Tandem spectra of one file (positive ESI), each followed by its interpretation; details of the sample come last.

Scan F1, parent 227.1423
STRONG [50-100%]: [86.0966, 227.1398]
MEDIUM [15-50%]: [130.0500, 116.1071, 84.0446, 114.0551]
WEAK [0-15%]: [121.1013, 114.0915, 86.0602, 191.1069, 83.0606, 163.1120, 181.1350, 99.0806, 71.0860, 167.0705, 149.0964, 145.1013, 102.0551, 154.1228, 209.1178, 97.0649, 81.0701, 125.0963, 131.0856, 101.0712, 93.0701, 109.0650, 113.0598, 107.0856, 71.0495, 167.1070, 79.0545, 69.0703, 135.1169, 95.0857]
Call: Fragments with one fitting formula: 149.0964 C10H13O+, 145.1013 C11H13+, 121.1013 C9H13+, 71.0860 C5H11+. Observed at 2.0 min.

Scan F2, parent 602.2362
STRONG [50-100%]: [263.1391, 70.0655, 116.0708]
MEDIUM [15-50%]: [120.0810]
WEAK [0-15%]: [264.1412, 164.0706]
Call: Ion formula probably C29H36N3O11+. Observed at 2.0 min.

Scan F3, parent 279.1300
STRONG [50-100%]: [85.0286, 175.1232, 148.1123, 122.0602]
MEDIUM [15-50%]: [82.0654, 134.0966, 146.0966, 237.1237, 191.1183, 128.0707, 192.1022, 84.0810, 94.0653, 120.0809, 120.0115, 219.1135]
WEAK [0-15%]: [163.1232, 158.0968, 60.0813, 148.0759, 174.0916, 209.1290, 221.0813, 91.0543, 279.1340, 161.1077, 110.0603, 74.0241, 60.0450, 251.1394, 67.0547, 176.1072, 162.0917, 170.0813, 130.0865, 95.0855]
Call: Ion formula probably C12H20N2NaO4+. A better scan would help confirm this. Observed at 2.0 min.

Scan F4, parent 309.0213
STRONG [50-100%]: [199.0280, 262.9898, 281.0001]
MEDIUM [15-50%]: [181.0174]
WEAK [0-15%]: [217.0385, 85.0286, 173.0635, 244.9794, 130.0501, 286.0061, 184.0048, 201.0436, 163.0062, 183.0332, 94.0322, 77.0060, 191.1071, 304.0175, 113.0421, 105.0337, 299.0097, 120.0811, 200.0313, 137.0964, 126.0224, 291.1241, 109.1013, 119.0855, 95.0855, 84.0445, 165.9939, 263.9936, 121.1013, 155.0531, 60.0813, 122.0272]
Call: Likely calcium adduct ion: CaC11H13N2O4S+. Observed at 2.0 min.

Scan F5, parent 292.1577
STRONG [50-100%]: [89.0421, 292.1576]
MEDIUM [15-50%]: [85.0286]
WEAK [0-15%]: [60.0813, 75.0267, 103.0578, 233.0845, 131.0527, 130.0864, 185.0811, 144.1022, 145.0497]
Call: Ion formula probably C13H26NO4S+. A better scan would help confirm this. Observed at 2.0 min.

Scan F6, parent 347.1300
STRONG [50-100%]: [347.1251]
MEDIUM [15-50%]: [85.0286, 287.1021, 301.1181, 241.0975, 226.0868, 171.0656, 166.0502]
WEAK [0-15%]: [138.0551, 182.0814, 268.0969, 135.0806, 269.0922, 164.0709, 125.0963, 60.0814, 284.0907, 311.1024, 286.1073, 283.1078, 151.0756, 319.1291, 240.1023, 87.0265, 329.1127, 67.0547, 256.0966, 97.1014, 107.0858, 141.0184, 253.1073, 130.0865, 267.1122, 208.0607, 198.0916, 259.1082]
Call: Fragments with one fitting formula: 107.0858 C8H11+, 97.1014 C7H13+, 85.0286 C4H5O2+, 67.0547 C5H7+, 60.0814 C3H10N+. Often a marker: 85.0286 (the acylcarnitine marker); isomers are possible. Observed at 2.1 min.

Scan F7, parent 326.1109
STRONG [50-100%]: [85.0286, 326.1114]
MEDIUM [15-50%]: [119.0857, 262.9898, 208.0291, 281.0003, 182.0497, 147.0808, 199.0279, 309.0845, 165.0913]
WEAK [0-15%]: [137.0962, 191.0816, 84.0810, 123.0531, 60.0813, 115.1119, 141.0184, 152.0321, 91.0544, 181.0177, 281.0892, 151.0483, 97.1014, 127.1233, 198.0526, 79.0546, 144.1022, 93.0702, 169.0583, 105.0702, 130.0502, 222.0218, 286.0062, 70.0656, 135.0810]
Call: Precursor loses NH3 to 309.0845. Tentatively indol-3-ylacetylglutamine, NC(=O)CCC(NC(=O)Cc1c[nH]c2ccccc12)C(=O)O or a related isomer (C15H17N3O4, [M+Na]+). Observed at 2.1 min.
Ranked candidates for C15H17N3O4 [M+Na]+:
indol-3-ylacetylglutamine, NC(=O)CCC(NC(=O)Cc1c[nH]c2ccccc12)C(=O)O: 41%
something else: 59%

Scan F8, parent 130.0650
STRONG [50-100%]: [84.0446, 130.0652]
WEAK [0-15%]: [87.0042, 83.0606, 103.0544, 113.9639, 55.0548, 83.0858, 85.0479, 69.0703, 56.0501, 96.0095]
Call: The ion is C9H8N+. Another ion of the same compound would help confirm this. Much of the strong signal is not assigned to this ion. Observed at 2.1 min.

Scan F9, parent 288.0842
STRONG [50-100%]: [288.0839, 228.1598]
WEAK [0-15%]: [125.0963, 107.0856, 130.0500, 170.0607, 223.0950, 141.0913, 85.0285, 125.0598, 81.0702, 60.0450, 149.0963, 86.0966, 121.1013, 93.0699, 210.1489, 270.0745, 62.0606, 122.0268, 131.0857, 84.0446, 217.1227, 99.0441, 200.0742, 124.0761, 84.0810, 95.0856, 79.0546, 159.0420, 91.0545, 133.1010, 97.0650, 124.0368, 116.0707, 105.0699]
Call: Fragments with one fitting formula: 141.0913 C8H13O2+, 130.0500 C5H8NO3+, 107.0856 C8H11+, 85.0285 C4H5O2+, 81.0702 C6H9+. Observed at 2.1 min.

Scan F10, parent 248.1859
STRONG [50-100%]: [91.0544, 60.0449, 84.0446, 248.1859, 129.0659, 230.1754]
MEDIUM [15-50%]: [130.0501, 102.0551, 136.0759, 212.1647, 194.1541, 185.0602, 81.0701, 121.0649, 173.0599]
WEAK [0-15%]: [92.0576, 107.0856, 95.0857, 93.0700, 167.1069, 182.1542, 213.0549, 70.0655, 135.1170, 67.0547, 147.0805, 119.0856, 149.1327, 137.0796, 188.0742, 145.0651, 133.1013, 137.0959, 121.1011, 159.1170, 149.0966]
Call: Precursor loses H2O to 230.1754, 2 H2O to 212.1647, 3 H2O to 194.1541. Tentatively the lipid SPB 12:1;O4 (C12H25NO4, [M+H]+). Observed at 2.1 min.

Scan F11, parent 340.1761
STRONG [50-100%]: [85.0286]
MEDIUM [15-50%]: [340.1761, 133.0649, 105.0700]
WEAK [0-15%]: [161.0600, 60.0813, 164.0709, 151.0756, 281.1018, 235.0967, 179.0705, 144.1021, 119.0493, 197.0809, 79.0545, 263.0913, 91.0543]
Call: Tentatively the lipid CAR 10:4;O2 (C17H25NO6, [M+H]+). Observed at 2.2 min.

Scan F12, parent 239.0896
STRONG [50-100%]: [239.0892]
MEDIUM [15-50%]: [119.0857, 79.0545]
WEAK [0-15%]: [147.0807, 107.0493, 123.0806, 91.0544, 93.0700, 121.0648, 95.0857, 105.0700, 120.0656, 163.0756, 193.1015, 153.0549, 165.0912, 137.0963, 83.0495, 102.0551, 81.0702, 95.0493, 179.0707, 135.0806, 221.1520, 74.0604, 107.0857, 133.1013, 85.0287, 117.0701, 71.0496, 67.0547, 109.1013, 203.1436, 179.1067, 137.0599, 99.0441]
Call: Ion C10H16NaO5+, likely [M+Na]+ of C10H16O5; structure open. Another ion of the same compound would help confirm this. Observed at 2.2 min.

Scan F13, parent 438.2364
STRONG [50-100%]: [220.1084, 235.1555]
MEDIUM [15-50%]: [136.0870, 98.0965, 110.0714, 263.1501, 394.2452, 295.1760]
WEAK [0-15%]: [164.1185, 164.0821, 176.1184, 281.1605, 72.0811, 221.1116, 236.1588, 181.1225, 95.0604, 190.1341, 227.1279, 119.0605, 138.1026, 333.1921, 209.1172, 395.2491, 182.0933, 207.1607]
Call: Precursor loses CO2 to 394.2452, C8H13NO5 to 235.1555. Fragments with one fitting formula: 136.0870 C7H10N3+, 98.0965 C6H12N+, 72.0811 C4H10N+. Observed at 2.2 min.

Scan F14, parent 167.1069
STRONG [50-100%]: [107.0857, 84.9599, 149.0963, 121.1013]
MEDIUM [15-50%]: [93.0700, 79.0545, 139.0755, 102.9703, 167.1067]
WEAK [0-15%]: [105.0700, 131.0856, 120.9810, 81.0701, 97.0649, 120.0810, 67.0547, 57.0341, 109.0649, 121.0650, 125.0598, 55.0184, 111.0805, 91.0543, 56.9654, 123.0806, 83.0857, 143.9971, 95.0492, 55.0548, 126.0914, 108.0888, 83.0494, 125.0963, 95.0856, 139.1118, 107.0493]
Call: Precursor loses H2O to 149.0963, C2H4 to 139.0755, CH2O2 to 121.1013, C2H4O2 to 107.0857. Fragments with one fitting formula: 121.1013 C9H13+, 107.0857 C8H11+, 105.0700 C8H9+, 93.0700 C7H9+, 79.0545 C6H7+. Observed at 2.2 min.

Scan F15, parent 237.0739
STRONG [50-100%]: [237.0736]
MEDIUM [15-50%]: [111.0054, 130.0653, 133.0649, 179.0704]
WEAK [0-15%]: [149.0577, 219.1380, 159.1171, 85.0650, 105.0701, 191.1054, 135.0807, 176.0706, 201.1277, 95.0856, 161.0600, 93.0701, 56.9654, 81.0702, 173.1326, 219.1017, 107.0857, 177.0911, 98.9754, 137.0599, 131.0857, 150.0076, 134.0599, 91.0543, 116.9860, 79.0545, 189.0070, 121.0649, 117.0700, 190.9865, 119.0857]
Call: Fragment formulas: 179.0704 C10H11O3+, 149.0577 C7H10NaO2+, 133.0649 C9H9O+, 111.0054 C3H4NaO3+. Ion formula probably C10H14NaO5+. Observed at 2.2 min.

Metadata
Species: Homo sapiens
Mass spectrometer: Q Exactive
Preparation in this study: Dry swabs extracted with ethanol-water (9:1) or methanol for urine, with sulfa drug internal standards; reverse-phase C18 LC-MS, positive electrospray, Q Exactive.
Material: urine
Extract: methanol
Clinical group: healthy
Method: C18 positive ESI, Q Exactive
Project: Amerindians UrbanizationGradient
Keywords: feces, urine, skin, urban
Repository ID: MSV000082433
